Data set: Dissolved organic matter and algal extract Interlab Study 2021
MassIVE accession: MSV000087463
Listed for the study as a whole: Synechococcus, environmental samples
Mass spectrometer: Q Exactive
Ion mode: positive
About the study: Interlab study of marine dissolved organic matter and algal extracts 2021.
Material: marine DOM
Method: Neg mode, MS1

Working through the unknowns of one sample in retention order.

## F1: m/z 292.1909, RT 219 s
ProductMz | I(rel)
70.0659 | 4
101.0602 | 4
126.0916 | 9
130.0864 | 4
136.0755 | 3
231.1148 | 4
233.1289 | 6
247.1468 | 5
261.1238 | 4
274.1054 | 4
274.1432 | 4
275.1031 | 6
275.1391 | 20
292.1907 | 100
Best ion formula, uncertain: C17H26NO3+. The call may need more than this one scan.

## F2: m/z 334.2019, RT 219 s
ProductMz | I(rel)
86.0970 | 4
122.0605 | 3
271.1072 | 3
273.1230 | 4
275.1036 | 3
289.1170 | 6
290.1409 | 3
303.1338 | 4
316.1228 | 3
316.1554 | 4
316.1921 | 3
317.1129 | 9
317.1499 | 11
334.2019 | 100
Best ion formula, uncertain: C19H28NO4+. This scan alone may not settle the call.

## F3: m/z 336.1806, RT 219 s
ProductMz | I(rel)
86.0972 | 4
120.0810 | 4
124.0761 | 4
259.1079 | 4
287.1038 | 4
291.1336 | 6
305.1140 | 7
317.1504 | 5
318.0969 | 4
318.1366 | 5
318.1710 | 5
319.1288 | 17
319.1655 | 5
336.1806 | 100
Neutral losses: H2O to 318.1710. By mass alone: 124.0761 C7H10NO+, 120.0810 C8H10N+, 86.0972 C5H12N+. No confident formula. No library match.

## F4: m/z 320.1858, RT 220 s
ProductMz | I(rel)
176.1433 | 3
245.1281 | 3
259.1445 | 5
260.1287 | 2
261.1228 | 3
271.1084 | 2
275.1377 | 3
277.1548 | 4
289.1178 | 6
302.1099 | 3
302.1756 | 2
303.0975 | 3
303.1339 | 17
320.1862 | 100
Best ion formula, uncertain: C18H26NO4+. This scan alone may not settle the call.

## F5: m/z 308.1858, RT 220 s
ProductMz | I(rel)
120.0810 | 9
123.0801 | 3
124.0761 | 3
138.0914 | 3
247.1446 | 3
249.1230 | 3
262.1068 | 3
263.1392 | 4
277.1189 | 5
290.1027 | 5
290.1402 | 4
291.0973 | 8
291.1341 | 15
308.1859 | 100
Best ion formula, uncertain: C17H26NO4+. Another ion of the same compound would help confirm this.

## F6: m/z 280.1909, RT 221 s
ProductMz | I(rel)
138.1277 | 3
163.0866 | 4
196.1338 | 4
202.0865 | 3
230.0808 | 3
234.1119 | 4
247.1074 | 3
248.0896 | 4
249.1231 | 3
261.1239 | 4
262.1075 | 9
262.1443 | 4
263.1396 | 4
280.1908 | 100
Best ion formula, uncertain: C16H26NO3+. This scan alone may not settle the call.

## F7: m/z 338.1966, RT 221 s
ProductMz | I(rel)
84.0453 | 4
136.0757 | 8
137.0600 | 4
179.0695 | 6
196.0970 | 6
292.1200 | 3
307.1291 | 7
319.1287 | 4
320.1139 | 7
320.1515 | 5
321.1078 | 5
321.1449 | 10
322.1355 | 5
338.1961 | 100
The ion is C18H28NO5+. This scan alone may not settle the call.

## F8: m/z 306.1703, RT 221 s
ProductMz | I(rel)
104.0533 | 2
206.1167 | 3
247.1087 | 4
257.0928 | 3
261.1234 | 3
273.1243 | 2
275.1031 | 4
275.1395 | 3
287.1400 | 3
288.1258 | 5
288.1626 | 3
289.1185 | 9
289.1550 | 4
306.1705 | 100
Best ion formula, uncertain: C17H24NO4+. This scan alone may not settle the call.

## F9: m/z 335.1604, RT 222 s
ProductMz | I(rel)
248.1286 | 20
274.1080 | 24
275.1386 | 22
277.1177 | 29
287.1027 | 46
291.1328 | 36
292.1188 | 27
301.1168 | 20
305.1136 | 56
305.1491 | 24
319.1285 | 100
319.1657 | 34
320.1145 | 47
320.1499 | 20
Best ion formula, uncertain: C17H23N2O5+. This scan alone may not settle the call.
Peak formulas, by exact mass: 248.1286 = C14H18NO3+ loss of C3H5NO2; 274.1080 = C15H16NO4+ loss of C2H7NO; 287.1027 = C15H15N2O4+ loss of C2H8O; 292.1188 = C15H18NO5+ loss of C2H5N; 305.1136 = C15H17N2O5+ loss of C2H6

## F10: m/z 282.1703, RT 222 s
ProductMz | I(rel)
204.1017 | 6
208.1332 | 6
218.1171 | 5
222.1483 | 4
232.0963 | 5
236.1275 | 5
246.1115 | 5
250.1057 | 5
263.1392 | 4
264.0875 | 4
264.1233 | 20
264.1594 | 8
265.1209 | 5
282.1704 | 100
Likely formula C15H23NO4 ([M+H]+, ion C15H24NO4+).

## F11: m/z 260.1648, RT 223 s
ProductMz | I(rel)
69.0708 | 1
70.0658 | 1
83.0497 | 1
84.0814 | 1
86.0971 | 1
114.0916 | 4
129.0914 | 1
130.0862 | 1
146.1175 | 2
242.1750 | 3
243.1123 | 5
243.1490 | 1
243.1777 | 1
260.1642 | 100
The ion is C16H22NO2+. This scan alone may not settle the call.
Peak formulas, by exact mass: 69.0708 = C5H9+; 70.0658 = C4H8N+; 83.0497 = C5H7O+; 84.0814 = C5H10N+; 86.0971 = C5H12N+; 114.0916 = C6H12NO+; 129.0914 = C7H13O2+; 130.0862 = C6H12NO2+; 146.1175 = C7H16NO2+; 260.1642 = C16H22NO2+ (precursor)

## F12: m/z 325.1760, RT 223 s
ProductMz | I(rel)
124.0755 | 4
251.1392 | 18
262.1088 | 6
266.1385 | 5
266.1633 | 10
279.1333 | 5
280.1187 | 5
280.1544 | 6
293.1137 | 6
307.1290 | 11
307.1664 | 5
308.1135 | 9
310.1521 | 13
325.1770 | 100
Best ion formula, uncertain: C16H25N2O5+.
Peak formulas, by exact mass: 124.0755 = C7H10NO+; 251.1392 = C13H19N2O3+ loss of C3H6O2; 262.1088 = C14H16NO4+ loss of C2H9NO; 266.1633 = C14H22N2O3+•; 280.1187 = C14H18NO5+ loss of C2H7N; 280.1544 = C15H22NO4+ loss of CH3NO; 307.1664 = C16H23N2O4+ loss of H2O; 325.1770 = C16H25N2O5+ (precursor)

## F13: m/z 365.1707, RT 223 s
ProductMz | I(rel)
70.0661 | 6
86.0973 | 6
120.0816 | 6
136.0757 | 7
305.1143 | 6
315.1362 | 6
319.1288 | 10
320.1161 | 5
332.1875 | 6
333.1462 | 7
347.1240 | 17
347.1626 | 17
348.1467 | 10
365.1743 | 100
Neutral losses: CH4O to 333.1462, C2H6O to 319.1288. By mass alone: 136.0757 C8H10NO+, 120.0816 C8H10N+, 86.0973 C5H12N+. No confident formula. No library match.

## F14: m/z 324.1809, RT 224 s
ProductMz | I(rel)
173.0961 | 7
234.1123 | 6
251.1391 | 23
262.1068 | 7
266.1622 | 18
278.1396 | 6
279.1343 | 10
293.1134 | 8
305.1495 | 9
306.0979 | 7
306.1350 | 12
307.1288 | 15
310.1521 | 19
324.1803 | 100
Best ion formula, uncertain: C17H26NO5+. Another ion of the same compound would help confirm this.

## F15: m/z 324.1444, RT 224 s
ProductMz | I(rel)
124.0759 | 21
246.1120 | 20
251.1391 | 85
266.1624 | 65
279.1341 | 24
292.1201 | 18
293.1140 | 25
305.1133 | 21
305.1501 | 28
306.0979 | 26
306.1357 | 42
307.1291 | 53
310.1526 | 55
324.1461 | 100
Best ion formula, uncertain: C16H22NO6+. This scan alone may not settle the call.

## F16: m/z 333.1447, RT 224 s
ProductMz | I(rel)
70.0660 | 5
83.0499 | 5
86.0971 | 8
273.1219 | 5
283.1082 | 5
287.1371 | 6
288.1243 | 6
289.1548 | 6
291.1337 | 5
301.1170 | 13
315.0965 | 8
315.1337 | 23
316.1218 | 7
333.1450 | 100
Best ion formula, uncertain: C17H21N2O5+. Another ion of the same compound would help confirm this.

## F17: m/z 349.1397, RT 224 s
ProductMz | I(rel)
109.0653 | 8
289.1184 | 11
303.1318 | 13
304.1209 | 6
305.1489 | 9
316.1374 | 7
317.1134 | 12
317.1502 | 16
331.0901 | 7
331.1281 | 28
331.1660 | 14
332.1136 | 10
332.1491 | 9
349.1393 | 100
Best ion formula, uncertain: C17H21N2O6+.

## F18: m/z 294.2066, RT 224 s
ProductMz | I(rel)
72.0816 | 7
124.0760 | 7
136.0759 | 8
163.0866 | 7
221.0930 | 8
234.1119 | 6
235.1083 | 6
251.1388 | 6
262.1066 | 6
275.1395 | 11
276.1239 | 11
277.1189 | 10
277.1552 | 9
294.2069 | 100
By mass alone: 136.0759 C8H10NO+, 124.0760 C7H10NO+. No confident formula. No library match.

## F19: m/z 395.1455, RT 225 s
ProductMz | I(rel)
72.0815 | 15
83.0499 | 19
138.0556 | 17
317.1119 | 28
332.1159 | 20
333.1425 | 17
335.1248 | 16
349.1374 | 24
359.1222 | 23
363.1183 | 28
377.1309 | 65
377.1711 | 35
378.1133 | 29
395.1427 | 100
Best ion formula, uncertain: C19H19N6O4+. This scan alone may not settle the call.
Peak formulas, by exact mass: 72.0815 = C4H10N+; 83.0499 = C5H7O+; 138.0556 = C7H8NO2+; 317.1119 = C14H15N5O4+•; 332.1159 = C18H14N5O2+ loss of CH5NO2

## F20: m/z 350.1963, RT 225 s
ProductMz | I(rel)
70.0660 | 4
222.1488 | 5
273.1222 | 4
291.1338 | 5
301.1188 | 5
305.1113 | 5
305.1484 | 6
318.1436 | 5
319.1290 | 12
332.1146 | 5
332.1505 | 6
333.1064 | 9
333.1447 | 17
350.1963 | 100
Best ion formula, uncertain: C19H28NO5+. This scan alone may not settle the call.

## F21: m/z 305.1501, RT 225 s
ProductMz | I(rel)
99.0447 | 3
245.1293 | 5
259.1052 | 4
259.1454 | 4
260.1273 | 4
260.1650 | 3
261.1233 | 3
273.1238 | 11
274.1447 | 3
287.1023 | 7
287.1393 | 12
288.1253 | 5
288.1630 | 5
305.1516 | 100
Best ion formula, uncertain: C16H21N2O4+.
Ranked candidates: Tomaymycin, CC=C1CC2C(OC)Nc3cc(O)c(OC)cc3C(=O)N2C1 as [M+H]+: 8%; Lycorine, OC1C=C2CCN3Cc4cc5c(cc4C(C1O)C23)OCO5 as [M+NH4]+: 4%; other: 88%
Peak formulas, by exact mass: 99.0447 = C5H7O2+; 245.1293 = C14H17N2O2+ loss of C2H4O2; 259.1454 = C15H19N2O2+ loss of CH2O2; 261.1233 = C14H17N2O3+ loss of C2H4O; 273.1238 = C15H17N2O3+ loss of CH4O; 287.1393 = C16H19N2O3+ loss of H2O; 305.1516 = C16H21N2O4+ (precursor)

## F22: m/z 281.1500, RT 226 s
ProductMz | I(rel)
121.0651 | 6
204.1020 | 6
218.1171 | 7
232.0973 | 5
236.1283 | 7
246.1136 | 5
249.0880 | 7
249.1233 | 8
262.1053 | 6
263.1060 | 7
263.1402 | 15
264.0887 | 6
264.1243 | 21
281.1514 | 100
Best ion formula, uncertain: C14H21N2O4+.
Peak formulas, by exact mass: 121.0651 = C8H9O+; 204.1020 = C12H14NO2+ loss of C2H7NO2; 232.0973 = C13H14NO3+ loss of CH7NO; 236.1283 = C13H18NO3+ loss of CH3NO; 246.1136 = C14H16NO3+ loss of H2O + NH3; 249.1233 = C13H17N2O3+ loss of CH4O; 263.1402 = C14H19N2O3+ loss of H2O; 264.1243 = C14H18NO4+ loss of NH3; 281.1514 = C14H21N2O4+ (precursor)

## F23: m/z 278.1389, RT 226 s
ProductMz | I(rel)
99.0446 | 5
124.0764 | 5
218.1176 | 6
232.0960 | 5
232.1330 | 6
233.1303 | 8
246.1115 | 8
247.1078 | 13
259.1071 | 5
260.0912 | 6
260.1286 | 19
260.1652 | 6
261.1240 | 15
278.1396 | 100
Likely formula C15H19NO4 ([M+H]+, ion C15H20NO4+).
Peak formulas, by exact mass: 99.0446 = C5H7O2+; 124.0764 = C7H10NO+; 218.1176 = C13H16NO2+ loss of C2H4O2; 232.1330 = C14H18NO2+ loss of CH2O2; 260.1286 = C15H18NO3+ loss of H2O; 278.1396 = C15H20NO4+ (precursor)

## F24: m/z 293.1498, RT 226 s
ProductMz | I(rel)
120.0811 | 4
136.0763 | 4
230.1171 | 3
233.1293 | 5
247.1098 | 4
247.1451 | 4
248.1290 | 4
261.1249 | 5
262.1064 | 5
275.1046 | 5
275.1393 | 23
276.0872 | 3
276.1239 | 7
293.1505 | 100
Likely formula C15H20N2O4 ([M+H]+, ion C15H21N2O4+).
Ranked candidates for C15H20N2O4 [M+H]+: Bripiodionen, CC(C)C1OC(=C2C(=O)C(CC(N)=O)N=C2O)C=CC1C: 8%; Fusarochromanone, CC1(C)CC(=O)c2c(ccc(C(=O)CC(N)CO)c2N)O1: 6%; other: 86%
Peak formulas, by exact mass: 120.0811 = C8H10N+; 136.0763 = C8H10NO+; 233.1293 = C13H17N2O2+ loss of C2H4O2; 247.1451 = C14H19N2O2+ loss of CH2O2; 248.1290 = C14H18NO3+ loss of CH3NO; 261.1249 = C14H17N2O3+ loss of CH4O; 275.1393 = C15H19N2O3+ loss of H2O; 276.1239 = C15H18NO4+ loss of NH3; 293.1505 = C15H21N2O4+ (precursor)

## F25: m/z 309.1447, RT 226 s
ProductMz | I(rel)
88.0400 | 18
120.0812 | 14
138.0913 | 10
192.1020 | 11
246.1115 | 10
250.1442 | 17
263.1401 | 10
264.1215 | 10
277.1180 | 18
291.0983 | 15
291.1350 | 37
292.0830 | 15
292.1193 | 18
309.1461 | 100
Likely formula C15H20N2O5 ([M+H]+, ion C15H21N2O5+).
Peak formulas, by exact mass: 88.0400 = C3H6NO2+; 120.0812 = C8H10N+; 138.0913 = C8H12NO+; 192.1020 = C11H14NO2+; 250.1442 = C14H20NO3+ loss of CHNO2; 263.1401 = C14H19N2O3+ loss of CH2O2; 291.1350 = C15H19N2O4+ loss of H2O; 292.1193 = C15H18NO5+ loss of NH3; 309.1461 = C15H21N2O5+ (precursor)

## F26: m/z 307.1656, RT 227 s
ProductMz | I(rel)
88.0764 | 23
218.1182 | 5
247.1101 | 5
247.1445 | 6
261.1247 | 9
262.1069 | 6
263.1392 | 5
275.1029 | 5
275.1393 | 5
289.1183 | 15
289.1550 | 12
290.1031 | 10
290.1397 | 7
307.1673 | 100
Best ion formula, uncertain: C16H23N2O4+.
Peak formulas, by exact mass: 88.0764 = C4H10NO+; 218.1182 = C13H16NO2+ loss of C3H7NO2; 247.1445 = C14H19N2O2+ loss of C2H4O2; 261.1247 = C14H17N2O3+ loss of C2H6O; 263.1392 = C14H19N2O3+ loss of C2H4O; 275.1393 = C15H19N2O3+ loss of CH4O; 289.1550 = C16H21N2O3+ loss of H2O; 290.1397 = C16H20NO4+ loss of NH3; 307.1673 = C16H23N2O4+ (precursor)

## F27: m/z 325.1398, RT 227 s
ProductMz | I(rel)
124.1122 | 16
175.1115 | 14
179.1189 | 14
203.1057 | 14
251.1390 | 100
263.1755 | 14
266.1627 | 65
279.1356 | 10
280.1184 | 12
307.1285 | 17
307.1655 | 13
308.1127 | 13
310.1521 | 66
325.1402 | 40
Best ion formula, uncertain: C15H21N2O6+.

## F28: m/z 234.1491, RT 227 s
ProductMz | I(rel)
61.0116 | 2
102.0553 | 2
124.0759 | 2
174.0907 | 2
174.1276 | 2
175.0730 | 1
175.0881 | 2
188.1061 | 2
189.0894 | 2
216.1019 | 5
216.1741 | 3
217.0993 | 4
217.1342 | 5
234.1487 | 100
The ion is C14H20NO2+. This scan alone may not settle the call.

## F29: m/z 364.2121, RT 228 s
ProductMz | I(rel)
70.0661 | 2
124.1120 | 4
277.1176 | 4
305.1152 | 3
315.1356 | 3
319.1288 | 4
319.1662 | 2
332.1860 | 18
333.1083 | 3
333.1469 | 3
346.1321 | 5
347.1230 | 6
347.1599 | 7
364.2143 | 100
Likely formula C20H29NO5 ([M+H]+, ion C20H30NO5+).
